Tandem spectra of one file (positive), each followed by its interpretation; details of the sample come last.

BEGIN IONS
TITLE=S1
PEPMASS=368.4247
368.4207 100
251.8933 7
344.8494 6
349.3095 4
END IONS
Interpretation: Best ion formula, uncertain: C25H54N+. Observed at 7.7 min.

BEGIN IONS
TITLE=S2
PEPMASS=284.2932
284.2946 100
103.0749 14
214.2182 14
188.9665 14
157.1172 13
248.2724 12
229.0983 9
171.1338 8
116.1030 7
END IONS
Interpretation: Best ion formula, uncertain: C18H38NO+. Observed at 7.8 min.

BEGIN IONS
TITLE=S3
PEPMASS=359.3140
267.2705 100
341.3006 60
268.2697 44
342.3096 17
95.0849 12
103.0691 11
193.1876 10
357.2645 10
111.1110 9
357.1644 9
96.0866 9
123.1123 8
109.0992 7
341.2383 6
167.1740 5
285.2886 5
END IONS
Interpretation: Neutral losses: H2O to 341.3006. The ion is C21H43O4+. This scan alone may not settle the call. Observed at 7.8 min.

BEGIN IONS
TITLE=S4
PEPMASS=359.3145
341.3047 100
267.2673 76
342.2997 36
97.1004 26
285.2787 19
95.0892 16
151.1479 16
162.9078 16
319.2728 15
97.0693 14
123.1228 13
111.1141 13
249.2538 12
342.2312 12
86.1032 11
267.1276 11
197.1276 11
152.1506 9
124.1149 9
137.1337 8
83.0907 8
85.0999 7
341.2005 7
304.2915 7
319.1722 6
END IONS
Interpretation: Neutral losses: H2O to 341.3047. A weak lead: MG 18:0, C21H42O4, [M+H]+. This scan alone may not settle the call. (p = 0.60). Observed at 7.8 min.

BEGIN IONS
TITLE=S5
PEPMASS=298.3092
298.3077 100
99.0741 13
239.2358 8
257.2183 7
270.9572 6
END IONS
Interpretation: Neutral losses: C3H9N to 239.2358. Best ion formula, uncertain: C19H40NO+. Observed at 8.0 min.

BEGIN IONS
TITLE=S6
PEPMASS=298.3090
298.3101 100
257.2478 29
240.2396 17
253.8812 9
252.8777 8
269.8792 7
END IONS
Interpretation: Best ion formula, uncertain: C19H40NO+. Observed at 8.3 min.

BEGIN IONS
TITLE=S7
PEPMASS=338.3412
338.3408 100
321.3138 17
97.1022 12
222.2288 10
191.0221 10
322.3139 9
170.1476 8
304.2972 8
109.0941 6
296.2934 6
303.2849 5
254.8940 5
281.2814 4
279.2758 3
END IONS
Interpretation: Neutral losses: NH3 to 321.3138, C3H6 to 296.2934. Likely formula C22H43NO ([M+H]+, ion C22H44NO+). Observed at 8.4 min.

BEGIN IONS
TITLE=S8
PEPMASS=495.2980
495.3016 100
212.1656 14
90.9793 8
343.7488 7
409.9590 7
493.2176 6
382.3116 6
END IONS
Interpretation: The ion is C29H45NaO3P+. Another ion of the same compound would help confirm this. Observed at 8.4 min.

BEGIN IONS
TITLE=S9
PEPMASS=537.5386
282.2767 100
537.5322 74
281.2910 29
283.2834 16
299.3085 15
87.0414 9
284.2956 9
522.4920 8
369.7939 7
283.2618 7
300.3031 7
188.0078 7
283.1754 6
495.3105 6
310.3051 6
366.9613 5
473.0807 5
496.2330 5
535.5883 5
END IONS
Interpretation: Tentatively N-[2-(hexadecanoylamino)ethyl]hexadecanamide, CCCCCCCCCCCCCCCC(=O)NCCNC(=O)CCCCCCCCCCCCCCC or a related isomer (C34H68N2O2, [M+H]+). This scan alone may not settle the call. (p = 0.63). Observed at 8.5 min.
Ranked candidates for C34H68N2O2 [M+H]+: N-[2-(hexadecanoylamino)ethyl]hexadecanamide, CCCCCCCCCCCCCCCC(=O)NCCNC(=O)CCCCCCCCCCCCCCC, p=0.63; not listed, p=0.37

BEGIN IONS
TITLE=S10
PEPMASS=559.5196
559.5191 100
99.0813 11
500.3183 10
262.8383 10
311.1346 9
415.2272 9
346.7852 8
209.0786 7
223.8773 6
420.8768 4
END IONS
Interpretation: The ion is C34H68N2NaO2+. Another ion of the same compound would help confirm this. Observed at 8.5 min.

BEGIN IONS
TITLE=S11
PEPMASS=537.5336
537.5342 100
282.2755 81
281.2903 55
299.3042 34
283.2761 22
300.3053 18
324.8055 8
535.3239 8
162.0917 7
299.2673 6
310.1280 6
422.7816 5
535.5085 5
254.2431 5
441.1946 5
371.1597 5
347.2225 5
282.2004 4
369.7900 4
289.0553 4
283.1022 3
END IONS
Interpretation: Tentatively N-[2-(hexadecanoylamino)ethyl]hexadecanamide, CCCCCCCCCCCCCCCC(=O)NCCNC(=O)CCCCCCCCCCCCCCC or a related isomer (C34H68N2O2, [M+H]+). This scan alone may not settle the call. (p = 0.63). Observed at 8.5 min.
Ranked candidates for C34H68N2O2 [M+H]+: N-[2-(hexadecanoylamino)ethyl]hexadecanamide, CCCCCCCCCCCCCCCC(=O)NCCNC(=O)CCCCCCCCCCCCCCC, p=0.63; not listed, p=0.37

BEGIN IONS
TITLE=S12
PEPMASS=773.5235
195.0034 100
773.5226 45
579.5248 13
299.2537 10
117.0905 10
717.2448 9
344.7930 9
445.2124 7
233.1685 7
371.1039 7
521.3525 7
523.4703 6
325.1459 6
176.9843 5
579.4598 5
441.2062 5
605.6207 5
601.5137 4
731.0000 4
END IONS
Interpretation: Best ion formula, uncertain: C40H79NaO10P+. Observed at 8.5 min.

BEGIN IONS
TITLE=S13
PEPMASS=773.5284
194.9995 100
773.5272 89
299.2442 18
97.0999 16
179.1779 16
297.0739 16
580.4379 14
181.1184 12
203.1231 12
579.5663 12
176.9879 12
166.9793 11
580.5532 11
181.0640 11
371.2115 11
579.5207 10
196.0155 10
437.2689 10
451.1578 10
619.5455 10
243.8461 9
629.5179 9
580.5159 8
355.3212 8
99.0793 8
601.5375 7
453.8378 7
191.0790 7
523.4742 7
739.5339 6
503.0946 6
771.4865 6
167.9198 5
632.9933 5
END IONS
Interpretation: Best ion formula, uncertain: C40H79NaO10P+. (p = 0.58). Observed at 8.5 min.

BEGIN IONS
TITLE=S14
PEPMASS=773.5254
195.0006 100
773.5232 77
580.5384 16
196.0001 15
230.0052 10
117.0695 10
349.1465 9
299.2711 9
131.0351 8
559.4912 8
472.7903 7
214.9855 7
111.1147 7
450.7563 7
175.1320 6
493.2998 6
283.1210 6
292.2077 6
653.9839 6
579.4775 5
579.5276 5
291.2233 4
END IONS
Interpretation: Best ion formula, uncertain: C40H79NaO10P+. Observed at 8.6 min.

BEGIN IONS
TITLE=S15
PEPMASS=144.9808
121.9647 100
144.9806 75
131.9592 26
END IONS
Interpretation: Reads as iron adduct ion (FeC3H7NO2+). This scan alone may not settle the call. (p = 0.93). Observed at 8.6 min.

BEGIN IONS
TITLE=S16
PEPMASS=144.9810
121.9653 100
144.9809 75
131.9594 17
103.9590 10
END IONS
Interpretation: Reads as inorganic or metal-containing ion. (p = 0.80). Observed at 8.6 min.

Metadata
Sample origin: Staphylococcus aureus
Instrument: maXis
Clinical group: atopic dermatitis
Extract: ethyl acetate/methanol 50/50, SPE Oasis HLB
Material: bacterial isolate extract
Title: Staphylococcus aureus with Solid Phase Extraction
Keywords: metabolomics, LC-MS
